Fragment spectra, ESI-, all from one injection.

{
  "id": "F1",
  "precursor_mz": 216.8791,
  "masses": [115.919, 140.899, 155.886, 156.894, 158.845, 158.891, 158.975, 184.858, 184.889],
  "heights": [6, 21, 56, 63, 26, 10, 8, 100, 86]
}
Reads as inorganic or metal-containing ion. Confidence 0.80. tR 30.8 min. Energy setting: 21.5.

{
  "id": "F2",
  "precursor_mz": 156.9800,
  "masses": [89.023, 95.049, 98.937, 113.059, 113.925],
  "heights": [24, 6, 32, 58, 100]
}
Reads as inorganic or metal-containing ion. This scan alone may not settle the call. Confidence 0.78. The spectrum may be mixed. tR 30.8 min. Energy setting: 21.5.

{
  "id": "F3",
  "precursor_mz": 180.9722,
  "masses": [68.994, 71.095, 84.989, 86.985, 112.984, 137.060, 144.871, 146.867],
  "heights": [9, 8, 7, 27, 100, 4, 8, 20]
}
Reads as inorganic or metal-containing ion. Confidence 0.80. tR 30.9 min. Energy setting: 21.5.

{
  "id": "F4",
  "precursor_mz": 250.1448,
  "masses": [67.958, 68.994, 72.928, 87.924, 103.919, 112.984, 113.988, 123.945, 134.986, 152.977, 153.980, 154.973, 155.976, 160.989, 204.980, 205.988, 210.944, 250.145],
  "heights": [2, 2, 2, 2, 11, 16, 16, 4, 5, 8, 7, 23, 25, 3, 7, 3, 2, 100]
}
Reads as inorganic or metal-containing ion. Confidence 0.80. The spectrum may be mixed. tR 30.9 min. Energy setting: 21.5.

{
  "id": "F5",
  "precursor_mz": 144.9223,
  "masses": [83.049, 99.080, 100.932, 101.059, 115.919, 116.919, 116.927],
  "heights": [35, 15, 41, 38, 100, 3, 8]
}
Reads as inorganic or metal-containing ion. Confidence 0.80. tR 30.9 min. Energy setting: 21.5.

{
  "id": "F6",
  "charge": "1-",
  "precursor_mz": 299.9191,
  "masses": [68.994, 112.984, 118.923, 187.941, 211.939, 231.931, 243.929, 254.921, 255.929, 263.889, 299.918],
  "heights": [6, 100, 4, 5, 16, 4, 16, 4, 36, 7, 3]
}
Reads as inorganic or metal-containing ion. Confidence 0.80. tR 30.9 min. Energy setting: 21.5.

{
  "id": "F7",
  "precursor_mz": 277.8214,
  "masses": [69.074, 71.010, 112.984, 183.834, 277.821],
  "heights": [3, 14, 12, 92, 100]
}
Reads as inorganic or metal-containing ion. Confidence 0.80. tR 30.9 min. Energy setting: 21.5.

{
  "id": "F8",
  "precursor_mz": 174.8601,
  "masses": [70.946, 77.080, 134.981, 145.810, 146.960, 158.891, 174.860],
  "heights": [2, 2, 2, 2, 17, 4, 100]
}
Reads as inorganic or metal-containing ion. Confidence 0.65. tR 30.9 min. Energy setting: 21.5.

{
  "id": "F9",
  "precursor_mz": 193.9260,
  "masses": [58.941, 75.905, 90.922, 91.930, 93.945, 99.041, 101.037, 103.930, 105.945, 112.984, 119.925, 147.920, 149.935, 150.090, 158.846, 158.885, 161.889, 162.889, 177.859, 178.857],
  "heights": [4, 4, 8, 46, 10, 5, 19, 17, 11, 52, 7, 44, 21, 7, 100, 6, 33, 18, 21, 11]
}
Reads as inorganic or metal-containing ion. Confidence 0.80. The spectrum may be mixed. tR 30.9 min. Energy setting: 21.5.

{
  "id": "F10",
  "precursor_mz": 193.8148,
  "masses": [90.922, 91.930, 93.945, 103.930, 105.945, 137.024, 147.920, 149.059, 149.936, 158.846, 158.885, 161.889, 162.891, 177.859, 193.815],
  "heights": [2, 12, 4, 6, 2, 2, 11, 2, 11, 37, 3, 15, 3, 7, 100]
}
Reads as inorganic or metal-containing ion. Confidence 0.80. The spectrum may be mixed. tR 30.9 min. Energy setting: 21.5.

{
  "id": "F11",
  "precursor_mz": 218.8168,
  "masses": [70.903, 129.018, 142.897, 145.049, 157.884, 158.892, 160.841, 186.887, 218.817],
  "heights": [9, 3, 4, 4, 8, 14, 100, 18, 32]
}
Reads as inorganic or metal-containing ion. Confidence 0.80. tR 30.9 min. Energy setting: 21.5.

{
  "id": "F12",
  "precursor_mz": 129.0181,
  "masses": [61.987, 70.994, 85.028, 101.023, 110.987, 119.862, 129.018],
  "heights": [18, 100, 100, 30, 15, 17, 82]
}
Reads as inorganic or metal-containing ion. This scan alone may not settle the call. Confidence 0.78. The spectrum may be mixed. tR 30.9 min. Energy setting: 21.5.

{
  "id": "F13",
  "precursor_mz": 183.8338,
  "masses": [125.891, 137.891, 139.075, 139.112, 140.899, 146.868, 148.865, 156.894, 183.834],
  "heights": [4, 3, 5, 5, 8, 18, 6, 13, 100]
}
Reads as inorganic or metal-containing ion. Confidence 0.80. tR 31.0 min. Energy setting: 21.5.

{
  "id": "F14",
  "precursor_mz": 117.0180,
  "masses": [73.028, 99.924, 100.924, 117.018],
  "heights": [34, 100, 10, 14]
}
Reads as inorganic or metal-containing ion. Confidence 0.80. The spectrum may be mixed. tR 31.0 min. Energy setting: 21.5.

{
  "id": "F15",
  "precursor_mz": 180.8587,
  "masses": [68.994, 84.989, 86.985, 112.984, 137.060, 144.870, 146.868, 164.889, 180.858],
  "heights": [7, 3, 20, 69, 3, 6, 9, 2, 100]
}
Reads as inorganic or metal-containing ion. Confidence 0.80. The spectrum may be mixed. tR 31.0 min. Energy setting: 21.5.

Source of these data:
Species: Solanum lycopersicum
Acquired on: Thermo Q Exactive Plus Orbitrap
Method: C30 reversed phase, negative mode
Strain: Moneymaker
Material: roots
Extract: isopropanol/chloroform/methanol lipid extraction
Treatment: control (no waterlogging)
This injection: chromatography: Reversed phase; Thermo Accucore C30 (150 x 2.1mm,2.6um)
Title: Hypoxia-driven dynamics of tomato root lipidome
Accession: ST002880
